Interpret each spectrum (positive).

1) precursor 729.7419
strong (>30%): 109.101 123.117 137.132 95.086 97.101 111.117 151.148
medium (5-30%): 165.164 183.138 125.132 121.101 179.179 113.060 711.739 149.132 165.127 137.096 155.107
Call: Ranked ion formulas (unconfirmed): C50H97O2+ 0.31. By mass alone: 165.164 C12H21+, 151.148 C11H19+, 149.132 C11H17+, 137.132 C10H17+, 125.132 C9H17+, 123.117 C9H15+, 121.101 C9H13+, 111.117 C8H15+, 109.101 C8H13+, 97.101 C7H13+, 95.086 C7H11+. Eluted at 70.1 min.

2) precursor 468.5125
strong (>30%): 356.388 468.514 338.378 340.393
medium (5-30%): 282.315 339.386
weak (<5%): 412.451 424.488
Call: Likely formula C31H66NO ([M]+, ion C31H66NO+). Confidence 0.84. Eluted at 70.1 min.
Annotated peaks: m/z 282.315 C19H40N+; m/z 338.378 C23H48N+; m/z 340.393 C23H50N+; m/z 356.388 C23H50NO+; m/z 412.451 C27H58NO+; m/z 424.488 C29H62N+; m/z 468.514 C31H66NO+ precursor

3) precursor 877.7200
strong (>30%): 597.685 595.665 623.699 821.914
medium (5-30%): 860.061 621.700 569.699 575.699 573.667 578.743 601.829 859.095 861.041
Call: Ion formula C55H98NaO6+; adduct and structure open. A better scan would help confirm this. Eluted at 70.2 min.

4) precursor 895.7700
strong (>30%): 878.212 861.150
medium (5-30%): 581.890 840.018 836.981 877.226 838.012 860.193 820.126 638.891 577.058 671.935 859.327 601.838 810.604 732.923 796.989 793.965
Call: Ion formula probably C56H104NaO6+. This ion alone may not settle the call. Eluted at 70.2 min.

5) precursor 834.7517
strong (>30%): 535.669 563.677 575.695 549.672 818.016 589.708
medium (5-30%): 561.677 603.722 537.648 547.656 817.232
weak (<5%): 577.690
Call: Ion formula C52H100NO6+; adduct and structure open. A better scan would help confirm this. Eluted at 70.3 min.

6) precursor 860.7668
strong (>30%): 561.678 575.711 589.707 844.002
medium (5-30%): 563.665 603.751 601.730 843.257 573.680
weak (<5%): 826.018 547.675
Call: Ion formula C54H102NO6+; adduct and structure open. A better scan would help confirm this. Eluted at 70.3 min.

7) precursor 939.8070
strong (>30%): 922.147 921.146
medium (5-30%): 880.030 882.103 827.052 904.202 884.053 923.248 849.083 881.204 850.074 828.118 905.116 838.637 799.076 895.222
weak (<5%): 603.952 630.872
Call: Ion formula probably C59H107N2O6+. This ion alone may not settle the call. Eluted at 70.3 min.

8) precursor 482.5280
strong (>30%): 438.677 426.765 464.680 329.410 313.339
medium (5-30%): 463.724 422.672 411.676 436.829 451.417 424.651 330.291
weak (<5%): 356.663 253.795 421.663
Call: Ion formula C32H68NO+; adduct and structure open. A better scan would help confirm this. Eluted at 70.4 min.

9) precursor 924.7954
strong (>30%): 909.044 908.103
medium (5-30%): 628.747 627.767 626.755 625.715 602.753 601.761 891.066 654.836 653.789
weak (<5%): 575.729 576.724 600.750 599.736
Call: Ion formula probably C59H106NO6+. A better scan would help confirm this. Much of the strong signal is not assigned to this ion. Eluted at 70.5 min.

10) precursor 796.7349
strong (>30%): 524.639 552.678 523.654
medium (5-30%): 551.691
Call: Ion formula C49H98NO6+; adduct and structure open. A better scan would help confirm this. Eluted at 70.6 min.

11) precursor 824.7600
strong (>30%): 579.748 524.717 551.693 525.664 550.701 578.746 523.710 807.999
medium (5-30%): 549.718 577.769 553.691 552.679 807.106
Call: Ion formula probably C51H100NO6+. The selected precursor is its M+2 isotope peak. Eluted at 70.6 min.

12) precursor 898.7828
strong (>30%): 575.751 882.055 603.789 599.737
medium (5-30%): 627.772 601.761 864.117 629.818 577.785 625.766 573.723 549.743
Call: Ion formula probably C57H104NO6+. Eluted at 70.6 min.

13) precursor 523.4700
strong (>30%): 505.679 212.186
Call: Ion formula C33H63O4+; adduct and structure open. A better scan would help confirm this. Eluted at 70.8 min.

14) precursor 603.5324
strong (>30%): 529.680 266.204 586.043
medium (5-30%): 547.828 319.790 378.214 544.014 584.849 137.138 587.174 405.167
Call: Ion formula probably C39H71O4+. A better scan would help confirm this. Eluted at 70.8 min.

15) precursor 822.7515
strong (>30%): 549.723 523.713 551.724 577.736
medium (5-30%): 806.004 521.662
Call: Ion formula C51H100NO6+; adduct and structure open. A better scan would help confirm this. Eluted at 70.8 min.

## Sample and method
Source: Homo sapiens
Mass spectrometer: LTQ Orbitrap Velos
Study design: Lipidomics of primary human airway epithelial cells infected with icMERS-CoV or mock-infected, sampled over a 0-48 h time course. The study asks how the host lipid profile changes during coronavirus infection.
Sample metadata: material: primary human airway epithelial cells; treatment: mock infection; time: 24 h; method: lipidomics LC-MS/MS positive mode, HSS T3 column, LTQ Orbitrap Velos
Study: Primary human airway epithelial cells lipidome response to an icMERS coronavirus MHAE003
